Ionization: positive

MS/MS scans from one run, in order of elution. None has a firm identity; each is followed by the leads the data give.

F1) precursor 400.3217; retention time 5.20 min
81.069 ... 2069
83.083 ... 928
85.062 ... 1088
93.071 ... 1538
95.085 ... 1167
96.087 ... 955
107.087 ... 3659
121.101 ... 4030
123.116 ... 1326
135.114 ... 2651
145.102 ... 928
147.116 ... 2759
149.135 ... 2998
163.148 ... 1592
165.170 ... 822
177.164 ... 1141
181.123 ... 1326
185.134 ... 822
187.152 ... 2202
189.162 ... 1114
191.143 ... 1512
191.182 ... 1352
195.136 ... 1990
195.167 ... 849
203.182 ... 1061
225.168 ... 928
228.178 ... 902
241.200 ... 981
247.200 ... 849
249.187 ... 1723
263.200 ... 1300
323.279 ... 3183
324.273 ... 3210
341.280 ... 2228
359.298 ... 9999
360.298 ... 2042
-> Ion formula probably C26H42NO2+. This scan alone may not settle the call. Much of the strong signal is not assigned to this ion.

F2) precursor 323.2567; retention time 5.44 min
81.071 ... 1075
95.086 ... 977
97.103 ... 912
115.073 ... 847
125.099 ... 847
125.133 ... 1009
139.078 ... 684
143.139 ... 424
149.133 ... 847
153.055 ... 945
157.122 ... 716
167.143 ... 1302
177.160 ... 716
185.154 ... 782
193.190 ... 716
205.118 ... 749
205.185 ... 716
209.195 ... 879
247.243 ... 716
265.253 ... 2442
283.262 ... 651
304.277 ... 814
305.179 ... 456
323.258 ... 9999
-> Ion formula probably C20H35O3+. This scan alone may not settle the call.
Annotated peaks: m/z 323.258 C20H35O3+ (precursor) | m/z 265.253 C18H33O+ (loss of C2H2O2) | m/z 247.243 C18H31+ (loss of C2H4O3) | m/z 185.154 C11H21O2+ | m/z 167.143 C11H19O+ | m/z 157.122 C9H17O2+ | m/z 153.055 C8H9O3+ | m/z 149.133 C11H17+ | m/z 125.133 C9H17+ | m/z 95.086 C7H11+ | m/z 81.071 C6H9+
Structure candidates for C20H34O3 [M+H]+, most likely first: oxiren-2-yl (Z)-octadec-9-enoate, CCCCCCCCC=CCCCCCCCC(=O)OC1=CO1: 11% | other: 89%

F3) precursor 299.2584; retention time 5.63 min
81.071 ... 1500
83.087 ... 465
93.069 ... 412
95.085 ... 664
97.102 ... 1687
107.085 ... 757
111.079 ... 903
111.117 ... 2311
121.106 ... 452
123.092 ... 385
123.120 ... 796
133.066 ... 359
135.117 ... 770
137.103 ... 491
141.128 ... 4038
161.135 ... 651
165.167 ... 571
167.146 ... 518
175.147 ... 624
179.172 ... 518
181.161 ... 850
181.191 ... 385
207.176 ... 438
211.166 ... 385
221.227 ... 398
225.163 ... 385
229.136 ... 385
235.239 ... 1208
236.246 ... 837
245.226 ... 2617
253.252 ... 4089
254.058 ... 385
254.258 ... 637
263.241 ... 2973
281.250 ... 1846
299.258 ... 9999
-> Likely formula C18H34O3 ([M+H]+, ion C18H35O3+).
Annotated peaks: m/z 299.258 C18H35O3+ (precursor) | m/z 253.252 C17H33O+ (loss of CH2O2) | m/z 245.226 C18H29+ (loss of 3 H2O) | m/z 221.227 C16H29+ (loss of C2H6O3) | m/z 141.128 C9H17O+ | m/z 135.117 C10H15+ | m/z 111.117 C8H15+ | m/z 111.079 C7H11O+ | m/z 107.085 C8H11+ | m/z 97.102 C7H13+ | m/z 95.085 C7H11+ | m/z 93.069 C7H9+
Structure candidates for C18H34O3 [M+H]+, most likely first: 10-Oxooctadecanoic acid, CCCCCCCCC(=O)CCCCCCCCC(=O)O: 25% | FA 18:1+1O, CCCCCCCCC1OC1CCCCCCCC(=O)O: 5% | other: 70%

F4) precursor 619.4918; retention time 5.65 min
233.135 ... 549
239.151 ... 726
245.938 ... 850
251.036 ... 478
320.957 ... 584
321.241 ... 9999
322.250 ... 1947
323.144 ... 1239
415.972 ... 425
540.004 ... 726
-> Ion formula probably C36H68NaO6+.

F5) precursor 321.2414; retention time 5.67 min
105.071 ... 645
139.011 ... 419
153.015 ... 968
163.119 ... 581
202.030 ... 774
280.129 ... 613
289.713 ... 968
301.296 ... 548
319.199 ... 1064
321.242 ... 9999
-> The ion is C18H34NaO3+. Another ion of the same compound would help confirm this.

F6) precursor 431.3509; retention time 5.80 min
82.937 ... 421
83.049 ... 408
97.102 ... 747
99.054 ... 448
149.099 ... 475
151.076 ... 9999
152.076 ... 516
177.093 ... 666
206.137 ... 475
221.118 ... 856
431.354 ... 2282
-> Ion formula probably C28H47O3+.
Annotated peaks: m/z 431.354 C28H47O3+ (precursor) | m/z 221.118 C13H17O3+ | m/z 151.076 C9H11O2+ | m/z 97.102 C7H13+ | m/z 83.049 C5H7O+

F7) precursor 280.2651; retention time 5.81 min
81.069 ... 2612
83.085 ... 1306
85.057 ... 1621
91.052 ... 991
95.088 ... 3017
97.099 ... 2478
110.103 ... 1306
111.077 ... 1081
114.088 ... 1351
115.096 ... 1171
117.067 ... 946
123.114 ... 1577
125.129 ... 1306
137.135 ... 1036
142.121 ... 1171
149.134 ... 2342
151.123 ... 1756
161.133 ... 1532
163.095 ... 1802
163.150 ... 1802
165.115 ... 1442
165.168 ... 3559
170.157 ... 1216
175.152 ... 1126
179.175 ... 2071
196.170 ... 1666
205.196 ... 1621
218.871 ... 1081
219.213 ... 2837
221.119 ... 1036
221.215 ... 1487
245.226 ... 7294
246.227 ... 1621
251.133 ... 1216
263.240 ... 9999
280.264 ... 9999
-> Ion formula probably C18H34NO+.

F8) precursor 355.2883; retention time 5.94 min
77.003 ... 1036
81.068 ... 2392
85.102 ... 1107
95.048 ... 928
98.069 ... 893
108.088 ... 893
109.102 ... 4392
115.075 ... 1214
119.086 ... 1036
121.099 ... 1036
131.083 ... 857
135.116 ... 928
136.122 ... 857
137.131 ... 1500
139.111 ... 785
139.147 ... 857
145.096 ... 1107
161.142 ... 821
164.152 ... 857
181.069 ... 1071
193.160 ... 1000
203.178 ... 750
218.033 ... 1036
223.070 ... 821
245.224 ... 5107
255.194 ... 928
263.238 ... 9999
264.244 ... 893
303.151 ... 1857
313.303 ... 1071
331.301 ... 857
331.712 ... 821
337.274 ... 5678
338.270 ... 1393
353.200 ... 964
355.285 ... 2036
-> Low-mass fragments fit 139.147 C10H19+, 119.086 C9H11+, 109.102 C8H13+, 85.102 C6H13+.

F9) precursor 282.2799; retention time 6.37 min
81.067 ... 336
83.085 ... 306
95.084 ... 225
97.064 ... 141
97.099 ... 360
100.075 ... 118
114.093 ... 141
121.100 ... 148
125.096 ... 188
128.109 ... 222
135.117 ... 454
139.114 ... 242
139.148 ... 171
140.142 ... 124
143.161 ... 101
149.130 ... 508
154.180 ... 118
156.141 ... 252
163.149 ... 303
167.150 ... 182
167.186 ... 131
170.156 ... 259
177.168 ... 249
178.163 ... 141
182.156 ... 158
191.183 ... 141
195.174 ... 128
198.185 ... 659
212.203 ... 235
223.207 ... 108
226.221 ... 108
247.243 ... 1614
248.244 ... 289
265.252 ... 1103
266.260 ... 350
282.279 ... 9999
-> A weak lead: FA 18:1 amide, C18H35NO, [M+H]+.
Annotated peaks: m/z 282.279 C18H36NO+ (precursor) | m/z 265.252 C18H33O+ (loss of NH3) | m/z 247.243 C18H31+ (loss of H2O + NH3) | m/z 198.185 C12H24NO+ (loss of C6H12) | m/z 195.174 C13H23O+ (loss of C5H13N) | m/z 139.148 C10H19+ | m/z 135.117 C10H15+ | m/z 125.096 C8H13O+ | m/z 121.100 C9H13+ | m/z 100.075 C5H10NO+ | m/z 97.064 C6H9O+ | m/z 83.085 C6H11+

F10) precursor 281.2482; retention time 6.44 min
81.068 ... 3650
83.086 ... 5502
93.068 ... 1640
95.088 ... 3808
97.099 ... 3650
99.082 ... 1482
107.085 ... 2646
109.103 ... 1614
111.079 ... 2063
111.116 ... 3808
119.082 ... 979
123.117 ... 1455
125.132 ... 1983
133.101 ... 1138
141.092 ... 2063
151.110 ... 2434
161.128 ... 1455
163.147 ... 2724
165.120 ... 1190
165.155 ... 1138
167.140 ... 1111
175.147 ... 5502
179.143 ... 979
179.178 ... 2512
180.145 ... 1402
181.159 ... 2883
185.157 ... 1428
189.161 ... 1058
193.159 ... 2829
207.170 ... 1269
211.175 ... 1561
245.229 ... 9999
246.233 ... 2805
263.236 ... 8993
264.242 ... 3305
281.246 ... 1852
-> The ion is C18H33O2+. This scan alone may not settle the call.

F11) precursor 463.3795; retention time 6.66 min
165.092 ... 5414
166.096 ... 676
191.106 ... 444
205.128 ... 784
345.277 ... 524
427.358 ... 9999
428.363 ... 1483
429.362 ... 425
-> Tentatively Cc1c(C)c2c(c(C)c1O)CCC(C)(CCCC(C)CCCC(C)(O)CCCC(C)(C)O)O2 or a related isomer (C29H50O4, [M+H]+). Class: Prenol lipids.
Annotated peaks: m/z 427.358 C29H47O2+ (loss of 2 H2O) | m/z 345.277 C23H37O2+ | m/z 191.106 C12H15O2+ | m/z 165.092 C10H13O2+
Structure candidates for C29H50O4 [M+H]+, most likely first: Cc1c(C)c2c(c(C)c1O)CCC(C)(CCCC(C)CCCC(C)(O)CCCC(C)(C)O)O2: 37% | CC1=C(C)C(=O)C(CCC(C)(O)CCCC(C)CCCC(C)CCCC(C)(C)O)=C(C)C1=O: 10% | Cc1c(C)c2c(c(C)c1O)CCC(C)(CCCC(C)CC(O)CC(C)CCCC(C)(C)O)O2: 9% | Cc1c(C)c2c(c(C)c1O)CC(O)C(C)(CCCC(C)CCCC(C)CCCC(C)CO)O2 (in silico): 4% | other: 40%

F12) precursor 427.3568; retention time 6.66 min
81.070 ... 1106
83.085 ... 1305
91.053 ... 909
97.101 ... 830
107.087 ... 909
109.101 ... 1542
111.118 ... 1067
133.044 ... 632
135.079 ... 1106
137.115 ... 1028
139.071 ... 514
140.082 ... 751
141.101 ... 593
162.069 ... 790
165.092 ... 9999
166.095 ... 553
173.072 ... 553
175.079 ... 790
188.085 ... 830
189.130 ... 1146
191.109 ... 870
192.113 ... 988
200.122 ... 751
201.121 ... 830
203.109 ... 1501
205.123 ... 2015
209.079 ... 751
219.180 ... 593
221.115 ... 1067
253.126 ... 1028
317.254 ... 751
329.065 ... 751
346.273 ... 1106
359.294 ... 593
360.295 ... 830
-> Likely formula C29H46O2 ([M+H]+, ion C29H47O2+).

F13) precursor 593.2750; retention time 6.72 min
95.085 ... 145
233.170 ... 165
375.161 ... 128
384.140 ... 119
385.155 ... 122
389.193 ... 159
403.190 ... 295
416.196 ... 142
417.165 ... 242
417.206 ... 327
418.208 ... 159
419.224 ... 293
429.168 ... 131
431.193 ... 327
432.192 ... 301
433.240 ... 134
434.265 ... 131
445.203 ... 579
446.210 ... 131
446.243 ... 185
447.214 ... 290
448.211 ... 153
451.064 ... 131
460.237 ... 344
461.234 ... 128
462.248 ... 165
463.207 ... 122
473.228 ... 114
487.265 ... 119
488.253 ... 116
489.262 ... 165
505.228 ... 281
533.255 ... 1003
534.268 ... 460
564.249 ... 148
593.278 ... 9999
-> Ion formula probably C35H37N4O5+. This scan alone may not settle the call.
Annotated peaks: m/z 593.278 C35H37N4O5+ (precursor) | m/z 564.249 C34H34N3O5+ (loss of CH3N) | m/z 533.255 C33H33N4O3+ (loss of C2H4O2) | m/z 488.253 C29H34N3O4+ | m/z 473.228 C30H33O5+ | m/z 461.234 C30H29N4O+ | m/z 460.237 C31H30N3O+ | m/z 448.211 C27H30NO5+ | m/z 447.214 C28H31O5+ | m/z 446.243 C27H32N3O3+ | m/z 446.210 C31H28NO2+ | m/z 433.240 C29H29N4+ | m/z 432.192 C25H26N3O4+ | m/z 431.193 C26H27N2O4+ | m/z 417.165 C33H21+ | m/z 416.196 C25H26N3O3+ | m/z 389.193 C20H27N3O5+• | m/z 385.155 C24H21N2O3+ | m/z 384.140 C28H18NO+ | m/z 95.085 C7H11+

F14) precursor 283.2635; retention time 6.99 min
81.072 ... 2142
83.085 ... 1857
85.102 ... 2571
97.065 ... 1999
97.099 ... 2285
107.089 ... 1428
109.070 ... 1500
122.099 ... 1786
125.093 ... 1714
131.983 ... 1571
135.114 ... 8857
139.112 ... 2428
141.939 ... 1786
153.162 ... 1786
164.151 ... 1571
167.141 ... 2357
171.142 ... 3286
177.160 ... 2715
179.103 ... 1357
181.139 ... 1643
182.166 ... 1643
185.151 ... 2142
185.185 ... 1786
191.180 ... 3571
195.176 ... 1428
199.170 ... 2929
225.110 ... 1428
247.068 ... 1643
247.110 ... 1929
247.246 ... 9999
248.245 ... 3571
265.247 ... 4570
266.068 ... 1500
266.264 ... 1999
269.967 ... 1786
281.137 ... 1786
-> The ion is C18H35O2+. Much of the strong signal is not assigned to this ion.

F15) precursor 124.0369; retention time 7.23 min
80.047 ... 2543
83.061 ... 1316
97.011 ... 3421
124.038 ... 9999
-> Ion formula probably C4H7NNaO2+.

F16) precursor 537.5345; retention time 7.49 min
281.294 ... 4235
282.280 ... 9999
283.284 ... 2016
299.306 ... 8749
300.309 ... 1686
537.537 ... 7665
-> Tentatively N-[2-(hexadecanoylamino)ethyl]hexadecanamide, CCCCCCCCCCCCCCCC(=O)NCCNC(=O)CCCCCCCCCCCCCCC or a related isomer (C34H68N2O2, [M+H]+). Class: Fatty Acyls.
Annotated peaks: m/z 537.537 C34H69N2O2+ (precursor) | m/z 299.306 C18H39N2O+ | m/z 282.280 C18H36NO+ | m/z 281.294 C18H37N2+
Structure candidates for C34H68N2O2 [M+H]+, most likely first: N-[2-(hexadecanoylamino)ethyl]hexadecanamide, CCCCCCCCCCCCCCCC(=O)NCCNC(=O)CCCCCCCCCCCCCCC: 66% | other: 34%
